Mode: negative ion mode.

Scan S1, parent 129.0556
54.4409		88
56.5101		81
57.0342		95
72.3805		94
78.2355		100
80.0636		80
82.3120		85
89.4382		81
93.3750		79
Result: Ion formula probably C6H9O3-. A better scan would help confirm this. Much of the strong signal is not assigned to this ion. RT 823 s. Collision energy 35.

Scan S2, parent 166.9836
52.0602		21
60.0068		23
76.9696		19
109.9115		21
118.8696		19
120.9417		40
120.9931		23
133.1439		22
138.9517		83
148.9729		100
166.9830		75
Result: Likely inorganic or metal-containing ion. Confidence 0.80. RT 818 s. Collision energy 35.

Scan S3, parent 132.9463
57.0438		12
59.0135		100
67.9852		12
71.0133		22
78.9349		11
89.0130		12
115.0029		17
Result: Unassigned. RT 818 s. Collision energy 35.

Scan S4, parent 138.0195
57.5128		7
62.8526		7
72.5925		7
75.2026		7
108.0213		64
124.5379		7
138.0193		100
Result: The ion is C6H4NO3-. A better scan would help confirm this. RT 822 s. Collision energy 35.

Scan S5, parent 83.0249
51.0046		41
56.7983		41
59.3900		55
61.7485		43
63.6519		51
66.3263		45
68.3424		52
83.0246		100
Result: Ion formula probably C3H3N2O-. A better scan would help confirm this. Much of the strong signal is not assigned to this ion. RT 823 s. Collision energy 35.

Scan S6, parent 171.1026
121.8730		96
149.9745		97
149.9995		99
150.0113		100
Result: Ion formula probably C9H15O3-. Much of the strong signal is not assigned to this ion. RT 818 s. Collision energy 35.

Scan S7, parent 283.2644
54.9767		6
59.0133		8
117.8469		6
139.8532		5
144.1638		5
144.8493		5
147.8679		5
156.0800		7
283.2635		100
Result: The ion is C18H35O2-. RT 825 s. Collision energy 35.

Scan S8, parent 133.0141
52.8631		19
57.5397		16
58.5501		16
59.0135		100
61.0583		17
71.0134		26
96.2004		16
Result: Ion formula probably C4H5O5-. Confidence 0.82. The spectrum may be mixed. RT 823 s. Collision energy 35.
Annotated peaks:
- 59.0135 C2H3O2- loss of C2H2O3
- 71.0134 C3H3O2- loss of CH2O3

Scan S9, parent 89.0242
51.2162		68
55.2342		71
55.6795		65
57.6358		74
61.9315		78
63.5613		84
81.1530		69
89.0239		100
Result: Ion formula probably C3H5O3-. A better scan would help confirm this. Much of the strong signal is not assigned to this ion. RT 820 s. Collision energy 35.

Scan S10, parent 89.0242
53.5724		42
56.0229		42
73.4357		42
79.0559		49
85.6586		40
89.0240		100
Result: Ion formula probably C3H5O3-. A better scan would help confirm this. Much of the strong signal is not assigned to this ion. RT 826 s. Collision energy 35.

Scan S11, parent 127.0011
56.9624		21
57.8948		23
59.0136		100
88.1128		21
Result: Ion formula probably C3H4NaO4-. Another ion of the same compound would help confirm this. Confidence 0.85. RT 821 s. Collision energy 35.
Annotated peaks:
- 59.0136 C2H3O2- loss of CHNaO2

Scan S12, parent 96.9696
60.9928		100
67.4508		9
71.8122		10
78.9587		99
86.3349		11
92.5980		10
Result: CH2ClO3-; most likely CH3ClO3 as [M-H]-. No structure assigned. A better scan would help confirm this. Confidence 0.77. RT 822 s. Collision energy 35.
Annotated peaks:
- 60.9928 CHO3- loss of HCl
- 78.9587 CClO2- loss of H2O
Ranked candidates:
- chloromethanetriol, OC(O)(O)Cl as [M-H]-: 0.25
- Carbonic acid, O=C(O)O as [M+Cl]-: 0.08
- other: 0.67

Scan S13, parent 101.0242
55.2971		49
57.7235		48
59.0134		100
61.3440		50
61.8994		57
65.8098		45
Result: The ion is C4H5O3-. A better scan would help confirm this. Much of the strong signal is not assigned to this ion. RT 826 s. Collision energy 35.

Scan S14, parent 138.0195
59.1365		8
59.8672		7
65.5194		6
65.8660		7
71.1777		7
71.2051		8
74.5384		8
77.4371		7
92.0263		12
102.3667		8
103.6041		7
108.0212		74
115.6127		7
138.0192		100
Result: C6H4NO3-; most likely C6H5NO3 as [M-H]-. No structure assigned. RT 816 s. Collision energy 35.

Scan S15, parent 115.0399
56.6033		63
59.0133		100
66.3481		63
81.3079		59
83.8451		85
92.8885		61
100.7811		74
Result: The ion is C5H7O3-. A better scan would help confirm this. Much of the strong signal is not assigned to this ion. The spectrum may be mixed. RT 816 s. Collision energy 35.

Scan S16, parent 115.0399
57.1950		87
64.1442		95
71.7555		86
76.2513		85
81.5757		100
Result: Ion formula probably C5H7O3-. A better scan would help confirm this. Much of the strong signal is not assigned to this ion. The spectrum may be mixed. RT 821 s. Collision energy 35.

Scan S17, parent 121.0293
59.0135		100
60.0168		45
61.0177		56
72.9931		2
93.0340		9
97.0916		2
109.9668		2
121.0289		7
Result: C7H5O2-; most likely C7H6O2 as [M-H]-. No structure assigned. Much of the strong signal is not assigned to this ion. RT 819 s. Collision energy 35.

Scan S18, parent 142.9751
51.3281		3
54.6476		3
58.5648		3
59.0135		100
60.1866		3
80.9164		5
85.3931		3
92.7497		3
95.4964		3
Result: Ion formula probably C2H4ClO5-. Another ion of the same compound would help confirm this. Confidence 0.82. The spectrum may be mixed. RT 824 s. Collision energy 35.

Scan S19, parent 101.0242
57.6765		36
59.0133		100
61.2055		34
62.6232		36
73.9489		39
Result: The ion is C4H5O3-. A better scan would help confirm this. Much of the strong signal is not assigned to this ion. RT 820 s. Collision energy 35.

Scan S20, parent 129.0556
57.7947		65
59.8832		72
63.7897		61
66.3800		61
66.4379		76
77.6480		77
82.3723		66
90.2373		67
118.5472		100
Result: The ion is C6H9O3-. A better scan would help confirm this. Much of the strong signal is not assigned to this ion. RT 817 s. Collision energy 35.

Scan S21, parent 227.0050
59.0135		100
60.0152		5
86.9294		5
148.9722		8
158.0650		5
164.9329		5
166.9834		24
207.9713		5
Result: Candidate ion formulas, none certain: C6H11O5S2-, score 0.22. Precursor loses C2H4O2 to 166.9834. RT 817 s. Collision energy 35.

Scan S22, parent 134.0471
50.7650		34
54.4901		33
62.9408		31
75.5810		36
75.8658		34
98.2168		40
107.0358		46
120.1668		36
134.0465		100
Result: Ion formula probably C5H4N5-. A better scan would help confirm this. Much of the strong signal is not assigned to this ion. RT 821 s. Collision energy 35.

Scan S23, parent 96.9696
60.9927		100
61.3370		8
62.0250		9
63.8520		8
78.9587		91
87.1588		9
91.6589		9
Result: CH2ClO3-; most likely CH3ClO3 as [M-H]-. No structure assigned. A better scan would help confirm this. Confidence 0.77. RT 818 s. Collision energy 35.
Annotated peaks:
- 60.9927 CHO3- loss of HCl
- 78.9587 CClO2- loss of H2O
Ranked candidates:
- chloromethanetriol, OC(O)(O)Cl as [M-H]-: 0.25
- Carbonic acid, O=C(O)O as [M+Cl]-: 0.08
- other: 0.67

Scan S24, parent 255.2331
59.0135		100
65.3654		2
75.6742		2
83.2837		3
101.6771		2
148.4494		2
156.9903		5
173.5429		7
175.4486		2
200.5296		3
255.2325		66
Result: C16H31O2-; most likely C16H32O2 as [M-H]-. No structure assigned. Confidence 0.94. RT 820 s. Collision energy 35.
Annotated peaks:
- 59.0135 C2H3O2- loss of C14H28
- 255.2325 C16H31O2- precursor
Ranked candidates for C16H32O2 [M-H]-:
- Palmitic acid, CCCCCCCCCCCCCCCC(=O)O: 0.30
- Tetradecyl acetate, CCCCCCCCCCCCCCOC(C)=O: 0.07
- other: 0.63

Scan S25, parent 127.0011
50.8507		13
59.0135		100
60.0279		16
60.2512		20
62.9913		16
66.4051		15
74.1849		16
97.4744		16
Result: The ion is C3H4NaO4-. Another ion of the same compound would help confirm this. Much of the strong signal is not assigned to this ion. RT 816 s. Collision energy 35.

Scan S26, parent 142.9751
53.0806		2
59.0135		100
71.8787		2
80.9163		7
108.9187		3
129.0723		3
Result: Ion formula probably C2H4ClO5-. Another ion of the same compound would help confirm this. Confidence 0.80. The spectrum may be mixed. RT 818 s. Collision energy 35.

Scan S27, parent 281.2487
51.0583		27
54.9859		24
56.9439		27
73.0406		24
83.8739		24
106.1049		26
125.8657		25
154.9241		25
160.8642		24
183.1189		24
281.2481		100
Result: Ion formula probably C18H33O2-. Much of the strong signal is not assigned to this ion. RT 823 s. Collision energy 35.

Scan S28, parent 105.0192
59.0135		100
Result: The ion is C3H5O4-. A better scan would help confirm this. Confidence 0.98. RT 821 s. Collision energy 35.
Annotated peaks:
- 59.0135 C2H3O2- loss of CH2O2

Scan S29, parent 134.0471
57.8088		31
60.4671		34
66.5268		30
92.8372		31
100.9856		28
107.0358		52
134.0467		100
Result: The ion is C5H4N5-. A better scan would help confirm this. Much of the strong signal is not assigned to this ion. RT 815 s. Collision energy 35.

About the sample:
Source: Vibrio cholerae
Mass spectrometer: Thermo Fusion Orbitrap
Run details: strain: N16961 background; material: bacterial cells; method: hilic neg; sample source: Bacterial origin; factor: mutanat
Data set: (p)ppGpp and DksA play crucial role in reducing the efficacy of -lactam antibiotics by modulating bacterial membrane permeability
